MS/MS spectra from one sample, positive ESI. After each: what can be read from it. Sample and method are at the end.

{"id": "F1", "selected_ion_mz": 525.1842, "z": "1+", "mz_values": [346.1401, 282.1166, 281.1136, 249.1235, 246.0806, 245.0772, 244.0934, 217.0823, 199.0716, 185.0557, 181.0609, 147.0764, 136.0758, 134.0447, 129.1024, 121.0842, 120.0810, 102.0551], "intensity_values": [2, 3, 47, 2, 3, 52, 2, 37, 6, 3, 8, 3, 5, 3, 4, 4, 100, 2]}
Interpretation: By mass alone: 136.0758 C8H10NO+, 120.0810 C8H10N+. Commonly read as 120.0810 (phenylalanine immonium), though other structures fit. No confident formula. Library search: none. Elutes at 1.4 min.

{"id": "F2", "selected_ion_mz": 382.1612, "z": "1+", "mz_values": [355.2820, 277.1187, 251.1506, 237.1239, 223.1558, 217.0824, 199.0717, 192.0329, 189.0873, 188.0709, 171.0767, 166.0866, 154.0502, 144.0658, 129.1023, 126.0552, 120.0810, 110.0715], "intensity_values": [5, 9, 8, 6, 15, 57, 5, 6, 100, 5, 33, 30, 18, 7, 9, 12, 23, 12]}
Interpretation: Likely Ser-Glu-Phe, NC(CO)C(=O)NC(CCC(=O)O)C(=O)NC(Cc1ccccc1)C(=O)O or a close isomer (C17H23N3O7, [M+H]+). Estimated probability 0.73. Elutes at 1.5 min.
Candidates for C17H23N3O7 [M+H]+, with the chance of each: 73% Ser-Glu-Phe, NC(CO)C(=O)NC(CCC(=O)O)C(=O)NC(Cc1ccccc1)C(=O)O; 27% other
Peak formulas, by exact mass: 277.1187 C14H17N2O4+; 237.1239 C12H17N2O3+; 217.0824 C8H13N2O5+; 199.0717 C8H11N2O4+; 189.0873 C7H13N2O4+; 188.0709 C11H10NO2+; 171.0767 C7H11N2O3+; 166.0866 C9H12NO2+; 154.0502 C7H8NO3+; 144.0658 C6H10NO3+; 129.1023 C6H13N2O+; 126.0552 C6H8NO2+; 120.0810 C8H10N+; 110.0715 C5H8N3+

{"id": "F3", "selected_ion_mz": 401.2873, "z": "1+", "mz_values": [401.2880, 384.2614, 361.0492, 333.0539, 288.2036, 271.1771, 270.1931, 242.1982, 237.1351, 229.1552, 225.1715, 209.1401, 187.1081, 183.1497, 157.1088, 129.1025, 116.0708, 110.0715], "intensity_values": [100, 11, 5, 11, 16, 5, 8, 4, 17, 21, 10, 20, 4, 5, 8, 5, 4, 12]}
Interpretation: [M+H]+ of C18H36N6O4; a weak lead is Leu-Arg-Ile, CCC(C)C(NC(=O)C(CCCN=C(N)N)NC(=O)C(N)CC(C)C)C(=O)O or something close to it. Class: Polypeptides. Estimated probability 0.51. Elutes at 1.6 min.
Peak formulas, by exact mass: 401.2880 C18H37N6O4+ (precursor); 384.2614 C18H34N5O4+ (loss of NH3); 288.2036 C12H26N5O3+; 271.1771 C12H23N4O3+; 270.1931 C12H24N5O2+; 242.1982 C11H24N5O+; 229.1552 C11H21N2O3+; 225.1715 C11H21N4O+; 209.1401 C10H17N4O+; 187.1081 C8H15N2O3+; 183.1497 C10H19N2O+; 157.1088 C6H13N4O+; 129.1025 C6H13N2O+; 116.0708 C5H10NO2+; 110.0715 C5H8N3+

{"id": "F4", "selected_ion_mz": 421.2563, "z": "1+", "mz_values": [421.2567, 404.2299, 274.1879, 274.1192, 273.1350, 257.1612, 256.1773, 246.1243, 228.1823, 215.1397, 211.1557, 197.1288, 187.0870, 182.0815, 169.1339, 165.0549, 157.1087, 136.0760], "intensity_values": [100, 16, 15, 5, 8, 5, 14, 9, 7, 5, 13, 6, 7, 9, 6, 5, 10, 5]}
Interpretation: [M+H]+ of C20H32N6O4; a weak lead is Arg-Val-Phe, CC(C)C(NC(=O)C(N)CCCN=C(N)N)C(=O)NC(Cc1ccccc1)C(=O)O or something close to it. Class: Polypeptides. Estimated probability 0.51. Elutes at 1.6 min.
Candidates for C20H32N6O4 [M+H]+, with the chance of each: 29% Arg-Val-Phe, CC(C)C(NC(=O)C(N)CCCN=C(N)N)C(=O)NC(Cc1ccccc1)C(=O)O; 71% other
Peak formulas, by exact mass: 421.2567 C20H33N6O4+ (precursor); 404.2299 C20H30N5O4+ (loss of NH3); 274.1879 C11H24N5O3+; 274.1192 C14H16N3O3+; 273.1350 C14H17N4O2+; 257.1612 C11H21N4O3+; 256.1773 C11H22N5O2+; 246.1243 C13H16N3O2+; 228.1823 C10H22N5O+; 215.1397 C10H19N2O3+; 211.1557 C10H19N4O+; 197.1288 C10H17N2O2+; 187.0870 C11H11N2O+; 182.0815 C9H12NO3+; 169.1339 C9H17N2O+; 165.0549 C9H9O3+; 157.1087 C6H13N4O+; 136.0760 C8H10NO+

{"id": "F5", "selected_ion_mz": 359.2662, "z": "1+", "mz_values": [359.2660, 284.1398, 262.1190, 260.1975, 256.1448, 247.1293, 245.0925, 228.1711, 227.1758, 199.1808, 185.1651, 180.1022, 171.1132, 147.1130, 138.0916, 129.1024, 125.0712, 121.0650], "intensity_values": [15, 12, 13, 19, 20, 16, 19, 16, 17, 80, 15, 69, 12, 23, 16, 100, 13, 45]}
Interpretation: By mass alone: 171.1132 C8H15N2O2+, 147.1130 C6H15N2O2+, 138.0916 C8H12NO+, 129.1024 C6H13N2O+, 125.0712 C6H9N2O+, 121.0650 C8H9O+. Candidate ion formulas, none certain: C17H35N4O4+, score 0.08. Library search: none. Elutes at 1.6 min.

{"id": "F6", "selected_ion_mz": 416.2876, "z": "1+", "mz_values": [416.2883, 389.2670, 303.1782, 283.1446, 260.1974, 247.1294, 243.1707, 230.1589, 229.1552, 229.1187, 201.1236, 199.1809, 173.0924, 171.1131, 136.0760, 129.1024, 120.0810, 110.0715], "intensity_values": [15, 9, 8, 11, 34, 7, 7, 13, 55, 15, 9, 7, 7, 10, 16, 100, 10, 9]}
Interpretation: Best ion formula, uncertain: C19H38N5O5+. Estimated probability 0.54. Elutes at 1.7 min.
Peak formulas, by exact mass: 416.2883 C19H38N5O5+ (precursor); 260.1974 C12H26N3O3+; 247.1294 C10H19N2O5+; 243.1707 C12H23N2O3+; 229.1552 C11H21N2O3+; 229.1187 C10H17N2O4+; 201.1236 C9H17N2O3+; 199.1809 C11H23N2O+; 173.0924 C7H13N2O3+; 171.1131 C8H15N2O2+; 136.0760 C8H10NO+; 129.1024 C6H13N2O+; 120.0810 C8H10N+; 110.0715 C5H8N3+

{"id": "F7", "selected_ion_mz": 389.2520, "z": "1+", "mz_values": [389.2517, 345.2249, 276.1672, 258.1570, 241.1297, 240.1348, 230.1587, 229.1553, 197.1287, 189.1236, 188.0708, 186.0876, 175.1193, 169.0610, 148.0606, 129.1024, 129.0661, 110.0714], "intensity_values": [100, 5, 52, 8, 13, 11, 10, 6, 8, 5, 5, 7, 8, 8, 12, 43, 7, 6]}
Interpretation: By mass alone: 169.0610 C7H9N2O3+, 148.0606 C5H10NO4+, 129.1024 C6H13N2O+, 129.0661 C5H9N2O2+, 110.0714 C5H8N3+. Candidate ion formulas, none certain: C16H33N6O5+, score 0.39. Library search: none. Elutes at 1.7 min.

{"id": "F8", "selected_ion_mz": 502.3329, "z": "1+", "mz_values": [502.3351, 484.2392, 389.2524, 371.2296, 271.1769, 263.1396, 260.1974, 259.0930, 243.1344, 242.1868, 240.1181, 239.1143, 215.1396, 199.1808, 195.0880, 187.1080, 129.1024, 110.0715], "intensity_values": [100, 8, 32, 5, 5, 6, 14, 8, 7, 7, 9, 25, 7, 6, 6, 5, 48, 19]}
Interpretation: By mass alone: 129.1024 C6H13N2O+, 110.0715 C5H8N3+. Commonly read as 110.0715 (histidine immonium), though other structures fit. No confident formula. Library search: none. Elutes at 1.7 min.

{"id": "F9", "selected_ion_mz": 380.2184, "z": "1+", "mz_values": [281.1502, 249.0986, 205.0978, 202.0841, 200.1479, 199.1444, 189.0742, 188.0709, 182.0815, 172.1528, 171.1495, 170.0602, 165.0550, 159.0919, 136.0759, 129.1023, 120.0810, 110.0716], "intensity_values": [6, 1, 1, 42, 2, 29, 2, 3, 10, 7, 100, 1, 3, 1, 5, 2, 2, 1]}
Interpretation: [M+H]+ of C19H29N3O5; a weak lead is Val-Val-Tyr, CC(C)C(N)C(=O)NC(C(=O)NC(Cc1ccc(O)cc1)C(=O)O)C(C)C or something close to it. Class: Polypeptides. Estimated probability 0.64. Elutes at 1.7 min.
Candidates for C19H29N3O5 [M+H]+, with the chance of each: 64% Val-Val-Tyr, CC(C)C(N)C(=O)NC(C(=O)NC(Cc1ccc(O)cc1)C(=O)O)C(C)C; 36% other
Peak formulas, by exact mass: 281.1502 C14H21N2O4+ (loss of C5H9NO); 199.1444 C10H19N2O2+; 182.0815 C9H12NO3+; 171.1495 C9H19N2O+; 136.0759 C8H10NO+

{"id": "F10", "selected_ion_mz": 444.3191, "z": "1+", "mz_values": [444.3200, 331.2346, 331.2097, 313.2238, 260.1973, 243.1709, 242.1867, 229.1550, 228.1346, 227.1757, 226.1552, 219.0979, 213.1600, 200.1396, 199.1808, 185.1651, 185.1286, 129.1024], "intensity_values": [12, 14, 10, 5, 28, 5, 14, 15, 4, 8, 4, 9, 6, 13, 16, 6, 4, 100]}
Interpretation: Best ion formula, uncertain: C21H42N5O5+. Estimated probability 0.81. Elutes at 1.7 min.
Peak formulas, by exact mass: 444.3200 C21H42N5O5+ (precursor); 331.2346 C15H31N4O4+; 313.2238 C15H29N4O3+; 260.1973 C12H26N3O3+; 243.1709 C12H23N2O3+; 242.1867 C12H24N3O2+; 229.1550 C11H21N2O3+; 228.1346 C10H18N3O3+; 227.1757 C12H23N2O2+; 226.1552 C11H20N3O2+; 219.0979 C8H15N2O5+; 213.1600 C11H21N2O2+; 200.1396 C9H18N3O2+; 199.1808 C11H23N2O+; 185.1651 C10H21N2O+; 185.1286 C9H17N2O2+; 129.1024 C6H13N2O+

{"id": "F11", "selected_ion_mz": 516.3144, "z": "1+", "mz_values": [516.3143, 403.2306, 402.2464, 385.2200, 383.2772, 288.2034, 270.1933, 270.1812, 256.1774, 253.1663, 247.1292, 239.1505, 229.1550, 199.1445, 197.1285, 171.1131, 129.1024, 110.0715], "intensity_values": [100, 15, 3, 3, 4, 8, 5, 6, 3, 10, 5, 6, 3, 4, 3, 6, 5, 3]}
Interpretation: Best ion formula, uncertain: C22H42N7O7+. Estimated probability 0.82. Elutes at 1.7 min.
Peak formulas, by exact mass: 516.3143 C22H42N7O7+ (precursor); 403.2306 C16H31N6O6+; 402.2464 C16H32N7O5+; 385.2200 C16H29N6O5+; 383.2772 C18H35N6O3+; 288.2034 C12H26N5O3+; 270.1933 C12H24N5O2+; 270.1812 C13H24N3O3+; 256.1774 C11H22N5O2+; 253.1663 C12H21N4O2+; 247.1292 C10H19N2O5+; 239.1505 C11H19N4O2+; 229.1550 C11H21N2O3+; 199.1445 C10H19N2O2+; 197.1285 C10H17N2O2+; 171.1131 C8H15N2O2+; 129.1024 C6H13N2O+; 110.0715 C5H8N3+

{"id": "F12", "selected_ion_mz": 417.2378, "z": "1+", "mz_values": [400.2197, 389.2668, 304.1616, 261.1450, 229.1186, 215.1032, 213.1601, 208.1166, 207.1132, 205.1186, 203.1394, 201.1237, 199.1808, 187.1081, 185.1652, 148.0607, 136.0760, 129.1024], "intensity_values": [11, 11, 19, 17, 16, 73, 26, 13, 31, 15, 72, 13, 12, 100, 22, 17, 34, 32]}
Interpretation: By mass alone: 148.0607 C5H10NO4+, 136.0760 C8H10NO+, 129.1024 C6H13N2O+. Commonly read as 136.0760 (tyrosine immonium), though other structures fit. Candidate ion formulas, none certain: C23H33N2O5+, score 0.08. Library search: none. Elutes at 1.7 min.

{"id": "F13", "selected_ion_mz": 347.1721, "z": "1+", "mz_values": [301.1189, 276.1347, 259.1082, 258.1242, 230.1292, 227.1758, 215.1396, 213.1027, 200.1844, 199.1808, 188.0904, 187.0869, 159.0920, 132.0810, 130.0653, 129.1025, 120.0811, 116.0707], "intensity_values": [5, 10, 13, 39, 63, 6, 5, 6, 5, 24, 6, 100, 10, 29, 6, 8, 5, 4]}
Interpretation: Best ion formula, uncertain: C17H23N4O4+. Estimated probability 0.62. Elutes at 1.7 min.
Candidates for C17H22N4O4 [M+H]+, with the chance of each: 38% CC(N)C(=O)NC(Cc1c[nH]c2ccccc12)C(=O)NC(C)C(=O)O; 11% CC(NC(=O)C(C)NC(=O)C(N)Cc1c[nH]c2ccccc12)C(=O)O; 51% other
Peak formulas, by exact mass: 301.1189 C16H17N2O4+ (loss of CH6N2); 276.1347 C14H18N3O3+ (loss of C3H5NO); 259.1082 C14H15N2O3+ (loss of C3H8N2O); 258.1242 C14H16N3O2+ (loss of C3H7NO2); 230.1292 C13H16N3O+; 215.1396 C10H19N2O3+; 213.1027 C13H13N2O+; 187.0869 C11H11N2O+; 159.0920 C10H11N2+; 132.0810 C9H10N+; 130.0653 C9H8N+; 129.1025 C6H13N2O+; 120.0811 C8H10N+

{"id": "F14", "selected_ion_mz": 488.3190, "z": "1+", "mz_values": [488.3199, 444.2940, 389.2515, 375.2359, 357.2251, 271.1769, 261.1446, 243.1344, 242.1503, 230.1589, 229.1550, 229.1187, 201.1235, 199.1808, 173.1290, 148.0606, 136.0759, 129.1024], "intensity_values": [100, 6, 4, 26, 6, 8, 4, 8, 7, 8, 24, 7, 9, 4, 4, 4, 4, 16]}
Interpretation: By mass alone: 173.1290 C8H17N2O2+, 148.0606 C5H10NO4+, 136.0759 C8H10NO+, 129.1024 C6H13N2O+. No confident formula. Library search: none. Elutes at 1.8 min.

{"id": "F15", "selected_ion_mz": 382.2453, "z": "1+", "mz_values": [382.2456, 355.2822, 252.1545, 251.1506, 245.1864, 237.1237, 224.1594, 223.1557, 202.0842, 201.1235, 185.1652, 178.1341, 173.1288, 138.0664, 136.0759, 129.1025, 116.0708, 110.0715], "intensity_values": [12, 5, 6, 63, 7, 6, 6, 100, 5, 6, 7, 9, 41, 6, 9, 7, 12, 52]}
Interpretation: [M+H]+ of C18H31N5O4; a weak lead is CCC(C)C(NC(=O)C(NC(=O)C(N)Cc1cnc[nH]1)C(C)CC)C(=O)O or something close to it. Class: Polypeptides. Estimated probability 0.52. Elutes at 1.8 min.
Candidates for C18H31N5O4 [M+H]+, with the chance of each: 16% CC(C)CC(NC(=O)C(CC(C)C)NC(=O)C(N)Cc1cnc[nH]1)C(=O)O; 8% CCC(C)C(NC(=O)C(CC(C)C)NC(=O)C(N)Cc1cnc[nH]1)C(=O)O; 8% CCC(C)C(NC(=O)C(NC(=O)C(N)Cc1cnc[nH]1)C(C)CC)C(=O)O; 6% CCC(C)C(NC(=O)C(N)Cc1cnc[nH]1)C(=O)NC(CC(C)C)C(=O)O; 62% other
Peak formulas, by exact mass: 382.2456 C18H32N5O4+ (precursor); 251.1506 C12H19N4O2+; 245.1864 C12H25N2O3+; 237.1237 C12H17N2O3+; 223.1557 C11H19N4O+; 201.1235 C9H17N2O3+; 185.1652 C10H21N2O+; 178.1341 C10H16N3+; 173.1288 C8H17N2O2+; 138.0664 C6H8N3O+; 136.0759 C8H10NO+; 129.1025 C6H13N2O+; 116.0708 C5H10NO2+; 110.0715 C5H8N3+

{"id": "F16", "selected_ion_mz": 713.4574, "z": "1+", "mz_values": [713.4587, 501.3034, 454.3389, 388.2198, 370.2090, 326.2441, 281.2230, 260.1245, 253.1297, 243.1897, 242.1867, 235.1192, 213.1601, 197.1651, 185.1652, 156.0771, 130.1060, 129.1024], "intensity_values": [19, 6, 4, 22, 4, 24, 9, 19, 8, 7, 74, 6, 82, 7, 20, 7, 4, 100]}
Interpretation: By mass alone: 156.0771 C6H10N3O2+, 129.1024 C6H13N2O+. No confident formula. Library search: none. Elutes at 1.8 min.

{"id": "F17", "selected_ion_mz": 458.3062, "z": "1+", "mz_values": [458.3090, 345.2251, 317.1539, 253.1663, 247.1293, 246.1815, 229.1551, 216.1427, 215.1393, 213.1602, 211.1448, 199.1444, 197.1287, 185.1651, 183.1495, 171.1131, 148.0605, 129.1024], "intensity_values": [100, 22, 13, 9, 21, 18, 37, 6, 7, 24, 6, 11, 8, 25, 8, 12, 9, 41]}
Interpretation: By mass alone: 171.1131 C8H15N2O2+, 148.0605 C5H10NO4+, 129.1024 C6H13N2O+. Candidate ion formulas, none certain: C23H44N3O4S+, score 0.18. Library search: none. Elutes at 1.8 min.

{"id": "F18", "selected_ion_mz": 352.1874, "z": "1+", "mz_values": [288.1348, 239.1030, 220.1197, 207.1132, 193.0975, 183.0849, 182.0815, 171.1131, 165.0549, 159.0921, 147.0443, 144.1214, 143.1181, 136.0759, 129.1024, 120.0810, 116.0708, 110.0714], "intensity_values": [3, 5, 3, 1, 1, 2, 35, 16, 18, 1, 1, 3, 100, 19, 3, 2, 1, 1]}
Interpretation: [M+H]+ of C17H25N3O5; a weak lead is Gly-Ile-Tyr, CCC(C)C(NC(=O)CN)C(=O)NC(Cc1ccc(O)cc1)C(=O)O or something close to it. Estimated probability 0.52. Elutes at 1.8 min.
Candidates for C17H25N3O5 [M+H]+, with the chance of each: 20% Gly-Leu-Tyr, CC(C)CC(NC(=O)CN)C(=O)NC(Cc1ccc(O)cc1)C(=O)O; 12% Gly-Ile-Tyr, CCC(C)C(NC(=O)CN)C(=O)NC(Cc1ccc(O)cc1)C(=O)O; 68% other
Peak formulas, by exact mass: 239.1030 C11H15N2O4+; 182.0815 C9H12NO3+; 171.1131 C8H15N2O2+; 165.0549 C9H9O3+; 143.1181 C7H15N2O+; 136.0759 C8H10NO+

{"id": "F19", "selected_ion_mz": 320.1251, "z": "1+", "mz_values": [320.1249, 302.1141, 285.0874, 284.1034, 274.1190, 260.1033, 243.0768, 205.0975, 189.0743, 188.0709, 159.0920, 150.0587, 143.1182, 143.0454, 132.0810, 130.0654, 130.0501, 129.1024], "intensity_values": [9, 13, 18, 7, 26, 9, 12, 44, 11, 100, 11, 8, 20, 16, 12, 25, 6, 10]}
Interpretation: [M+H]+ of C15H17N3O5; a weak lead is aspartyltryptophan, NC(CC(=O)O)C(=O)NC(Cc1c[nH]c2ccccc12)C(=O)O or something close to it. Class: Carboxylic acids and derivatives. Estimated probability 0.54. Elutes at 1.8 min.
Candidates for C15H17N3O5 [M+H]+, with the chance of each: 54% aspartyltryptophan, NC(CC(=O)O)C(=O)NC(Cc1c[nH]c2ccccc12)C(=O)O; 4% NC(CC(=O)NC(Cc1c[nH]c2ccccc12)C(=O)O)C(=O)O; 42% other
Peak formulas, by exact mass: 320.1249 C15H18N3O5+ (precursor); 302.1141 C15H16N3O4+ (loss of H2O); 285.0874 C15H13N2O4+ (loss of H2O + NH3); 284.1034 C15H14N3O3+ (loss of 2 H2O); 274.1190 C14H16N3O3+ (loss of CH2O2); 260.1033 C13H14N3O3+ (loss of C2H4O2); 243.0768 C13H11N2O3+ (loss of C2H7NO2); 205.0975 C11H13N2O2+; 188.0709 C11H10NO2+; 159.0920 C10H11N2+; 143.0454 C5H7N2O3+; 132.0810 C9H10N+; 130.0654 C9H8N+; 130.0501 C5H8NO3+; 129.1024 C6H13N2O+

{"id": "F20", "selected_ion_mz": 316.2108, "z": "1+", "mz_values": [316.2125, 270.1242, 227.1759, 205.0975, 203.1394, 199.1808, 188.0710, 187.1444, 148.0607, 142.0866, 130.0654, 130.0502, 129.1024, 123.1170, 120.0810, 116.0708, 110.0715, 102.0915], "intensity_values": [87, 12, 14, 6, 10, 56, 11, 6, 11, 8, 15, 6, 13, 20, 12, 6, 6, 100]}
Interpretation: Best ion formula, uncertain: C16H30NO5+. This scan alone may not settle the call. Estimated probability 0.69. Elutes at 1.8 min.
Peak formulas, by exact mass: 316.2125 C16H30NO5+ (precursor); 148.0607 C5H10NO4+; 142.0866 C7H12NO2+; 130.0654 C9H8N+; 130.0502 C5H8NO3+; 123.1170 C9H15+; 120.0810 C8H10N+; 116.0708 C5H10NO2+; 102.0915 C5H12NO+

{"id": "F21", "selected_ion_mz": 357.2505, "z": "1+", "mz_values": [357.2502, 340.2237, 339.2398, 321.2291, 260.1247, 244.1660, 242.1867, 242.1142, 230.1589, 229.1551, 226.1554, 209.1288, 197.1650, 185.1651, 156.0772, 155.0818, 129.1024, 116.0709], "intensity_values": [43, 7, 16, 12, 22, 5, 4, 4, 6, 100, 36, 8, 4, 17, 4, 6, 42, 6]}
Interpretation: [M+H]+ of C17H32N4O4; a weak lead is Lys-Pro-Ile, CCC(C)C(NC(=O)C1CCCN1C(=O)C(N)CCCCN)C(=O)O or something close to it. Estimated probability 0.50. Elutes at 1.8 min.
Peak formulas, by exact mass: 357.2502 C17H33N4O4+ (precursor); 340.2237 C17H30N3O4+ (loss of NH3); 339.2398 C17H31N4O3+ (loss of H2O); 321.2291 C17H29N4O2+ (loss of 2 H2O); 244.1660 C11H22N3O3+; 242.1867 C12H24N3O2+; 242.1142 C10H16N3O4+; 229.1551 C11H21N2O3+; 226.1554 C11H20N3O2+; 209.1288 C11H17N2O2+; 197.1650 C11H21N2O+; 185.1651 C10H21N2O+; 156.0772 C6H10N3O2+; 155.0818 C7H11N2O2+; 129.1024 C6H13N2O+; 116.0709 C5H10NO2+

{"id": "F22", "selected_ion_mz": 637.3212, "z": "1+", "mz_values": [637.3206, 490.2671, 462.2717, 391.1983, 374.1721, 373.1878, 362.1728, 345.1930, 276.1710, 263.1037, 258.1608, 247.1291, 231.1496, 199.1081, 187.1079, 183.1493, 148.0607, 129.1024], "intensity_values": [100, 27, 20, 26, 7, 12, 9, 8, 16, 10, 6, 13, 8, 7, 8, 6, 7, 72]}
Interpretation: By mass alone: 148.0607 C5H10NO4+, 129.1024 C6H13N2O+. Candidate ion formulas, none certain: C32H46N4NaO8+, score 0.08. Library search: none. Elutes at 1.8 min.

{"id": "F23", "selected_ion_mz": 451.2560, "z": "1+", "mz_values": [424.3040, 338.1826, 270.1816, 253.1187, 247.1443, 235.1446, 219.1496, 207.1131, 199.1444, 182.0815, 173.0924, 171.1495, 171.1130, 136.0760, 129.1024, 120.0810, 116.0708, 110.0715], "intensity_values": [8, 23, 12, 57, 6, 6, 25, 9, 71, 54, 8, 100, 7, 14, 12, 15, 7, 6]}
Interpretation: Ion C22H35N4O6+, likely [M+H]+ of C22H34N4O6; structure open. Class: Polypeptides. Estimated probability 0.79. Elutes at 1.9 min.
Candidates for C22H34N4O6 [M+H]+, with the chance of each: 12% CC(NC(=O)C(Cc1ccc(O)cc1)NC(=O)C(NC(=O)C(N)C(C)C)C(C)C)C(=O)O; 9% Aspergillide G, CC(N)C(=O)NC(C(=O)NC(C(=O)NC(Cc1ccc(O)cc1)C(=O)O)C(C)C)C(C)C; 3% CC(C)C(N)C(=O)NC(C(=O)NC(Cc1ccccc1)C(=O)NC(CO)C(=O)O)C(C)C (in silico); 3% CC(NC(=O)C(NC(=O)C(N)C(C)C)C(C)C)C(=O)NC(Cc1ccc(O)cc1)C(=O)O (in silico); 73% other
Peak formulas, by exact mass: 270.1816 C13H24N3O3+; 253.1187 C12H17N2O4+; 247.1443 C14H19N2O2+; 235.1446 C13H19N2O2+; 219.1496 C13H19N2O+; 207.1131 C11H15N2O2+; 199.1444 C10H19N2O2+; 182.0815 C9H12NO3+; 173.0924 C7H13N2O3+; 171.1495 C9H19N2O+; 171.1130 C8H15N2O2+; 136.0760 C8H10NO+; 129.1024 C6H13N2O+; 120.0810 C8H10N+; 116.0708 C5H10NO2+; 110.0715 C5H8N3+

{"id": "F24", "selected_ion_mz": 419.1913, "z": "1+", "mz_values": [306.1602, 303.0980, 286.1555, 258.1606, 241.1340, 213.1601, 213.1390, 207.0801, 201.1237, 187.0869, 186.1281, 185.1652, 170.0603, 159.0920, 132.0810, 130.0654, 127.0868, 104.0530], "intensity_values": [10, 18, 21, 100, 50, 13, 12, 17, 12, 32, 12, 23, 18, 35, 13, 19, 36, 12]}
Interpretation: [M+H]+ of C20H26N4O6; a weak lead is CC(C)C(N)C(=O)NC(Cc1c[nH]c2ccccc12)C(=O)NC(CC(=O)O)C(=O)O or something close to it. Class: Polypeptides. Estimated probability 0.52. Elutes at 1.9 min.
Candidates for C20H26N4O6 [M+H]+, with the chance of each: 23% CC(C)C(N)C(=O)NC(Cc1c[nH]c2ccccc12)C(=O)NC(CC(=O)O)C(=O)O; 77% other
Peak formulas, by exact mass: 306.1602 C19H20N3O+; 303.0980 C15H15N2O5+; 286.1555 C16H20N3O2+; 258.1606 C15H20N3O+; 241.1340 C15H17N2O+; 213.1601 C11H21N2O2+; 213.1390 C14H17N2+; 207.0801 C15H11O+; 201.1237 C9H17N2O3+; 187.0869 C11H11N2O+; 186.1281 C13H16N+; 185.1652 C10H21N2O+; 170.0603 C11H8NO+; 159.0920 C10H11N2+; 132.0810 C9H10N+; 130.0654 C9H8N+; 127.0868 C6H11N2O+

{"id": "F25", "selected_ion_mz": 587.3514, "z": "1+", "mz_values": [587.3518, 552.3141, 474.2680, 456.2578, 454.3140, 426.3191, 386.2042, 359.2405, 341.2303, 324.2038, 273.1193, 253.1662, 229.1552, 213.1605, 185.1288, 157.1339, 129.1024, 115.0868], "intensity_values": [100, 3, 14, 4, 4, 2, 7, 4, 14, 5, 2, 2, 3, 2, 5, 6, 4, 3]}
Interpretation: Best ion formula, uncertain: C25H47N8O8+. Estimated probability 0.80. Elutes at 1.9 min.
Peak formulas, by exact mass: 587.3518 C25H47N8O8+ (precursor); 552.3141 C25H42N7O7+ (loss of H2O + NH3); 474.2680 C19H36N7O7+; 456.2578 C19H34N7O6+; 386.2042 C16H28N5O6+; 359.2405 C15H31N6O4+; 341.2303 C15H29N6O3+; 324.2038 C15H26N5O3+; 273.1193 C10H17N4O5+; 253.1662 C12H21N4O2+; 229.1552 C11H21N2O3+; 213.1605 C11H21N2O2+; 185.1288 C9H17N2O2+; 157.1339 C8H17N2O+; 129.1024 C6H13N2O+; 115.0868 C5H11N2O+

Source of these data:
Source: Streptomyces sp.
Mass spectrometer: Q Exactive
Preparation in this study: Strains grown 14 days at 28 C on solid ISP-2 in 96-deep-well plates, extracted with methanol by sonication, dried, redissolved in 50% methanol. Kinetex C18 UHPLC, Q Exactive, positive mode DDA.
Run details: material: culture extract; medium: ISP-2 agar; time: 14 days; method: C18 reversed phase, positive mode DDA, Q Exactive; extract: methanol
Dataset: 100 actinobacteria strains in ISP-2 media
